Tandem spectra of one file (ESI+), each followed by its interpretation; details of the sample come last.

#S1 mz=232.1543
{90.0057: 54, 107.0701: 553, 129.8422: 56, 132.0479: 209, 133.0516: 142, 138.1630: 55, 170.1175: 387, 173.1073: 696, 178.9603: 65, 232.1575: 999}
Low-mass fragments fit 173.1073 C11H13N2+, 170.1175 C9H16NO2+, 107.0701 C4H11O3+. tR 178 s.

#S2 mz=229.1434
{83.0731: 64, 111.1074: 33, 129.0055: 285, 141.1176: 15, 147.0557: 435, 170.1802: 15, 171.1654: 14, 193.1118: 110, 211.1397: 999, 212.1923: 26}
Composition C12H21O4+; not identified further. This scan alone may not settle the call. Some main peaks are unassigned, so the spectrum may be mixed. tR 223 s.

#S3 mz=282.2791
{97.1009: 74 "C7H13+ loss of C11H23NO", 107.0854: 92 "C8H11+ loss of C10H25NO", 109.1012: 127 "C8H13+ loss of C10H23NO", 121.1011: 98 "C9H13+ loss of C9H23NO", 135.1169: 158 "C10H15+ loss of C8H21NO", 149.1326: 148 "C11H17+ loss of C7H19NO", 167.1429: 73 "C11H19O+ loss of C7H17N", 191.1796: 254, 209.1900: 768 "C14H25O+ loss of C4H11N", 282.2792: 999 "C18H36NO+ precursor"}
Ion formula probably C18H36NO+. tR 248 s.

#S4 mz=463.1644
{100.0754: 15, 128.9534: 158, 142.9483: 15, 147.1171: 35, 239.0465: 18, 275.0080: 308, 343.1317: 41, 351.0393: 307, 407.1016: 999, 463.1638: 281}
Precursor loses C4H8 to 407.1016. Ranked ion formulas (unconfirmed): C17H33N2NaO7PS+ (88% of fragment height). tR 272 s.

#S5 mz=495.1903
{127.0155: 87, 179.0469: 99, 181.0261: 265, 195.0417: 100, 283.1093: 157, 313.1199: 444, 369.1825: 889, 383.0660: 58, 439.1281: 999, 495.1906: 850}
Precursor loses C4H8 to 439.1281. Ranked ion formulas (unconfirmed): C21H37O9P2+ (98% of fragment height). The first would be C21H36O9P2 as [M+H]+. Under C21H37O9P2+: assigned ions: 439.1281 C17H29O9P2+, 383.0660 C13H21O9P2+, 369.1825 C19H30O5P+, 313.1199 C15H22O5P+, 283.1093 C14H20O4P+, 195.0417 C6H12O5P+, 181.0261 C5H10O5P+, 179.0469 C6H12O4P+, 127.0155 C2H8O4P+. tR 277 s.

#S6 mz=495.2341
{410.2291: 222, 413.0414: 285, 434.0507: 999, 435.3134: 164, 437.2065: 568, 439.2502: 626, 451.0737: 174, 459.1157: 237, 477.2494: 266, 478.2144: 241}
Ion formula probably C24H40KO8+. Another ion of the same compound would help confirm this. tR 296 s.

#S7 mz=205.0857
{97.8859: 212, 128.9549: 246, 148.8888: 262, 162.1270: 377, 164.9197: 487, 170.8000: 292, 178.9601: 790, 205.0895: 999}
Reads as inorganic or metal-containing ion. This scan alone may not settle the call. tR 385 s.

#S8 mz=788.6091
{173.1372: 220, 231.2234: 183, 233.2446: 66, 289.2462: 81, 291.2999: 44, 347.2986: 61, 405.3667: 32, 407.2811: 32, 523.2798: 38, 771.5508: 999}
Ion formula probably C40H86NO13+. This scan alone may not settle the call. Some main peaks are unassigned, so the spectrum may be mixed. tR 427 s.

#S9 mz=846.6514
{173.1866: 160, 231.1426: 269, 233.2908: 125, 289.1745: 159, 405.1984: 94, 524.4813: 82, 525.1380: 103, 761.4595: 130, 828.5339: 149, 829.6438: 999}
Ion formula probably C43H92NO14+. This scan alone may not settle the call. tR 443 s.

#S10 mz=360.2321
{119.0855: 689 "C9H11+", 237.1277: 408 "C17H17O+ loss of C8H13N", 240.2688: 171, 242.2845: 27, 315.1746: 999 "C23H23O+ loss of C2H7N", 360.2343: 24 "C25H30NO+ precursor"}
Ion formula probably C25H30NO+. tR 488 s.

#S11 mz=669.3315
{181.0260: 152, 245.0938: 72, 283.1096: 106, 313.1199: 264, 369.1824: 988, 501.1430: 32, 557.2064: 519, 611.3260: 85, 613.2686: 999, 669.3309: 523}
Precursor loses C4H8 to 613.2686. Ranked ion formulas (unconfirmed): C41H46N2NaO5+ (100% of fragment height). tR 496 s.

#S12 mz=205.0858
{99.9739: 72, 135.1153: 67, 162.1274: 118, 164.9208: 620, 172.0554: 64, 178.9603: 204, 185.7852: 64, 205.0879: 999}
Reads as inorganic or metal-containing ion. This scan alone may not settle the call. tR 592 s.

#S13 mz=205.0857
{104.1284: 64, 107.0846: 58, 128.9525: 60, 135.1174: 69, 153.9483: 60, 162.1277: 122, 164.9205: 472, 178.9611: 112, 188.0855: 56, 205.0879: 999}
Reads as inorganic or metal-containing ion. This scan alone may not settle the call. tR 642 s.

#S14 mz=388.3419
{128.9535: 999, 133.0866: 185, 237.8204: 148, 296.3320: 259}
Ion formula probably C22H46NO4+. tR 658 s.

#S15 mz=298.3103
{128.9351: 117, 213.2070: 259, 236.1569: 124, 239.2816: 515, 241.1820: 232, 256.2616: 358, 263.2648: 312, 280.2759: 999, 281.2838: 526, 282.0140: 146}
Composition C19H40NO+; not identified further. tR 711 s.

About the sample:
Source: Homo sapiens
Mass spectrometer: LTQ Orbitrap Velos
Study design: Lipidomics of human cell lines to see how Zika virus infection changes host lipids, especially sphingolipids. Huh7 cells were mock or Zika infected for 24 and 48 h, HEK293T cells expressed ZIKV NS4B versus empty vector, and Huh7 cells were treated with sphingolipid synthesis inhibitors versus vehicle.
Method: positive ion mode lipidomics, LC-MS/MS
Treatment: Zika virus infection
Material: cultured cells (lipid extract)
Strain: Huh7 cell line
Time: 24 h post infection
Study: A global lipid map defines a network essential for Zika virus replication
